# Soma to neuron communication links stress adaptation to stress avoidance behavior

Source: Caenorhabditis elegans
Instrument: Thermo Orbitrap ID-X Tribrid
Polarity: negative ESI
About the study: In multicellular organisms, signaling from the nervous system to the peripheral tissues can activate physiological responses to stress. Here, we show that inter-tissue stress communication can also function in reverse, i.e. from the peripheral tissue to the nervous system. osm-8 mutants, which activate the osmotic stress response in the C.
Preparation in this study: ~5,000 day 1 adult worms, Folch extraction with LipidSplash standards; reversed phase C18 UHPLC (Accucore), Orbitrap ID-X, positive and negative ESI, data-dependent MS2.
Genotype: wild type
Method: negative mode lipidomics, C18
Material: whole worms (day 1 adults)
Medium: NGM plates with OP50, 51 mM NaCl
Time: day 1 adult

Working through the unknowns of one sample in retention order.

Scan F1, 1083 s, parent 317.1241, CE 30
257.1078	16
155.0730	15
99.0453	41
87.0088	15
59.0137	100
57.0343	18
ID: Best ion formula, uncertain: C14H21O8-. (p = 0.57) The spectrum may be mixed.
Peak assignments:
  57.0343 C3H5O-
  59.0137 C2H3O2-
  87.0088 C3H3O3-
  99.0453 C5H7O2-

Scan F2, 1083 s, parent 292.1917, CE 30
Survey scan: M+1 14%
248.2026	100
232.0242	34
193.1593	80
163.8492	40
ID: Best ion formula, uncertain: C17H26NO3-. (p = 0.78).
Peak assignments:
  193.1593 C13H21O- (C4H5NO2 lost)
  248.2026 C16H26NO- (CO2 lost)

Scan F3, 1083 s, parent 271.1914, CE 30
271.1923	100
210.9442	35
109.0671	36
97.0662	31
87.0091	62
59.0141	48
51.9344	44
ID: Best ion formula, uncertain: C15H27O4-. (p = 0.64) The spectrum may be mixed.
Peak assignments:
  59.0141 C2H3O2-
  87.0091 C3H3O3-
  97.0662 C6H9O-
  271.1923 C15H27O4- (precursor)

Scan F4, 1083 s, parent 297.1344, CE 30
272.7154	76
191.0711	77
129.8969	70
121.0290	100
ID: The ion is C15H21O6-. This scan alone may not settle the call. (p = 0.95) The spectrum may be mixed.
Peak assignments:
  121.0290 C7H5O2-
  191.0711 C11H11O3-

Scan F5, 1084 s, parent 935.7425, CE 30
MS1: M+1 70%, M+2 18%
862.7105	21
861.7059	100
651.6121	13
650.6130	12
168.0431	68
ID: Best ion formula, uncertain: C51H104N2O10P-. (p = 0.71).
Peak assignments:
  168.0431 C4H11NO4P-
  861.7059 C48H98N2O8P- (C3H6O2 lost)

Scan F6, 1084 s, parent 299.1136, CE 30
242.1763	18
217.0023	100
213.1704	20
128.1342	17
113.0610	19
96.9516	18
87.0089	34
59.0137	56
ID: Best ion formula, uncertain: C14H19O7-. This scan alone may not settle the call. The spectrum may be mixed.

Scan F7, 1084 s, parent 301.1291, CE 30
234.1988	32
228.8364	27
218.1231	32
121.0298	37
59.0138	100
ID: The ion is C14H21O7-. This scan alone may not settle the call. (p = 0.94) The spectrum may be mixed.
Peak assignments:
  59.0138 C2H3O2-
  121.0298 C7H5O2-

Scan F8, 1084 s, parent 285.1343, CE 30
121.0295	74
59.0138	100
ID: The ion is C14H21O6-. This scan alone may not settle the call. (p = 0.96) The spectrum may be mixed.
Peak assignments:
  59.0138 C2H3O2-
  121.0295 C7H5O2-

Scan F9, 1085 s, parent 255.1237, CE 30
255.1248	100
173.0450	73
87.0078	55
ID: Best ion formula, uncertain: C13H19O5-. (p = 0.83) The spectrum may be mixed.
Peak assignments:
  87.0078 C3H3O3-
  173.0450 C7H9O5- (C6H10 lost)
  255.1248 C13H19O5- (precursor)

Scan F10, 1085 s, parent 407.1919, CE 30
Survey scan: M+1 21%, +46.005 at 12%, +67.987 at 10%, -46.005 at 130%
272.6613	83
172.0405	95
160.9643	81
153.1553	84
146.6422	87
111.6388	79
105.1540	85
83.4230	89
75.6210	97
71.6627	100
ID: Best ion formula, uncertain: C18H31O10-. This scan alone may not settle the call. Some main peaks are unassigned, so the spectrum may be mixed.

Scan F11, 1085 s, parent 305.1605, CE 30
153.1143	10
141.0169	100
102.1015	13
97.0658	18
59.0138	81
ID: Best ion formula, uncertain: C14H25O7-. This scan alone may not settle the call. Some main peaks are unassigned, so the spectrum may be mixed. The spectrum may be mixed.

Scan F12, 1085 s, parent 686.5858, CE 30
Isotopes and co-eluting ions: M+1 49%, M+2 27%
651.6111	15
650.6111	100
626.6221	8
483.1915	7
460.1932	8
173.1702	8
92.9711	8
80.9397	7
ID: Reads as inorganic or metal-containing ion. (p = 0.65)

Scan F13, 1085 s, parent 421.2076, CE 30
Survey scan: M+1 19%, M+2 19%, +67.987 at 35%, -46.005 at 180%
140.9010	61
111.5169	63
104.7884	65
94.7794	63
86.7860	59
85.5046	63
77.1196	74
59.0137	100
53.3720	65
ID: The ion is C19H33O10-. This scan alone may not settle the call. Some main peaks are unassigned, so the spectrum may be mixed.

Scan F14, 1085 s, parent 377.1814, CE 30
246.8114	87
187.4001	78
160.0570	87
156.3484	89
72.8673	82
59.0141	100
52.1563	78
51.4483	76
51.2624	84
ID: Best ion formula, uncertain: C17H29O9-. Some main peaks are unassigned, so the spectrum may be mixed. The spectrum may be mixed.

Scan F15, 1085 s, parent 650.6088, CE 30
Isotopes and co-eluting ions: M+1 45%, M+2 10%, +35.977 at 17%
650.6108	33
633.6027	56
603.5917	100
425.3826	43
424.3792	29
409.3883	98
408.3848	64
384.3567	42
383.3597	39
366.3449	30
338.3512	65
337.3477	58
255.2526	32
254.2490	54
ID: The ion is C41H80NO4-.

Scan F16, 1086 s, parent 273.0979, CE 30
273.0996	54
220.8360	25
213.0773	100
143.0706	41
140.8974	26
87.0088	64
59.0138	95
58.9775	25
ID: Mass differences fit C2H4O2 to 213.0773. Formula candidates: C12H17O7- 0.84. If right, neutral C12H18O7, [M-H]-. If C12H17O7-: assigned ions: 213.0773 C10H13O5-, 143.0706 C7H11O3-, 87.0088 C3H3O3-, 59.0138 C2H3O2-. The spectrum may be mixed.

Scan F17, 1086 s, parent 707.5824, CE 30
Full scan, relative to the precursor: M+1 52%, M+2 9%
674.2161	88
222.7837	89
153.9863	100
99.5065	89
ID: Best ion formula, uncertain: C43H79O7-. This scan alone may not settle the call. Some main peaks are unassigned, so the spectrum may be mixed.

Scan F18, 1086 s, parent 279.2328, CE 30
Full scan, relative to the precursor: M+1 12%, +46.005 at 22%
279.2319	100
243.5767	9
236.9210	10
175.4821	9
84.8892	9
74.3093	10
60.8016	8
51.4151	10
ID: Best ion formula, uncertain: C18H31O2-. This ion alone may not settle the call.

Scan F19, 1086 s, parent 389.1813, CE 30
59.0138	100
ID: The ion is C18H29O9-. This scan alone may not settle the call. (p = 0.97) The spectrum may be mixed.
Peak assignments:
  59.0138 C2H3O2-

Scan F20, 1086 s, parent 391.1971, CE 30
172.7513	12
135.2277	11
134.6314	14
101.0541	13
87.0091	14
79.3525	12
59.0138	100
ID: The ion is C18H31O9-. This scan alone may not settle the call. (p = 0.94) The spectrum may be mixed.
Peak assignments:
  59.0138 C2H3O2-
  87.0091 C3H3O3-

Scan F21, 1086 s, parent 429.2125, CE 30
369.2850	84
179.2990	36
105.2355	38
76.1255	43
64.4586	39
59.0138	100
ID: Best ion formula, uncertain: C21H33O9-. This scan alone may not settle the call. Some main peaks are unassigned, so the spectrum may be mixed. The spectrum may be mixed.

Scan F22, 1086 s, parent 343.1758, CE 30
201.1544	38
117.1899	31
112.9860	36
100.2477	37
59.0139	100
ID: Best ion formula, uncertain: C17H27O7-. Some main peaks are unassigned, so the spectrum may be mixed. The spectrum may be mixed.

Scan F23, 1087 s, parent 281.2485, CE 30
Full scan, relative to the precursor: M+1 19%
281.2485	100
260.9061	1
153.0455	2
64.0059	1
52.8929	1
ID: The ion is C18H33O2-. May be an in-source fragment.

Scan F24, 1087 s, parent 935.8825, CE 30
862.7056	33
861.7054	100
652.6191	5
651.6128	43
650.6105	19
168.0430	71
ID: Best ion formula, uncertain: C59H116NO6-. What was isolated is the M+1 isotope of that ion. The spectrum may be mixed.

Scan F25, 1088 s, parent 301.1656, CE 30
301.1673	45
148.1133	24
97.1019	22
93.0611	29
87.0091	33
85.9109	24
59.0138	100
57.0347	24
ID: Best ion formula, uncertain: C15H25O6-. (p = 0.82) The spectrum may be mixed.
Peak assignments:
  57.0347 C3H5O-
  59.0138 C2H3O2-
  87.0091 C3H3O3-
  97.1019 C7H13-
  301.1673 C15H25O6- (precursor)

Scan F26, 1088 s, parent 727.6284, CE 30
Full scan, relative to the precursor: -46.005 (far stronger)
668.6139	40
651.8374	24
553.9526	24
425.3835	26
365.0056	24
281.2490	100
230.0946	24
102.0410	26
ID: Best ion formula, uncertain: C43H84NO7-. What was isolated is the M+1 isotope of that ion.

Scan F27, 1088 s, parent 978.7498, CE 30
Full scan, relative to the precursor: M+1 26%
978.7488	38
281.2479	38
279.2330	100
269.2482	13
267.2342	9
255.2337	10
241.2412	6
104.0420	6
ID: Ion C57H105NO9P-, likely [M-H]- of C57H106NO9P; structure open. Class: Glycerophospholipids. (p = 0.94).
Peak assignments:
  255.2337 C16H31O2-
  269.2482 C17H33O2-
  279.2330 C18H31O2-
  281.2479 C18H33O2-
  978.7488 C57H105NO9P- (precursor)
Candidates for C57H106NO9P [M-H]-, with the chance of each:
  CCCCCC=CCC=CCCCCCCCC(=O)OC(COC(=O)CCCCCCCCCCCCCCC)COP(=O)(O)OCCNC(=O)CCCCCCCCCC=CCCCCCC: 19%
  not listed: 81%

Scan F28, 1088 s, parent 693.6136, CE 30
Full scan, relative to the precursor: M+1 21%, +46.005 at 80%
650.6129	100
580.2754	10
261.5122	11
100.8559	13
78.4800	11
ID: Reads as inorganic or metal-containing ion. This scan alone may not settle the call. (p = 0.78)

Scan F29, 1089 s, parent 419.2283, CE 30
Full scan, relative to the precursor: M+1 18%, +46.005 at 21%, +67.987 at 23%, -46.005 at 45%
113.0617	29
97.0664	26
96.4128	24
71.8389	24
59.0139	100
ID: The ion is C20H35O9-. (p = 0.94).
Peak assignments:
  59.0139 C2H3O2-
  97.0664 C6H9O-
  113.0617 C6H9O2-
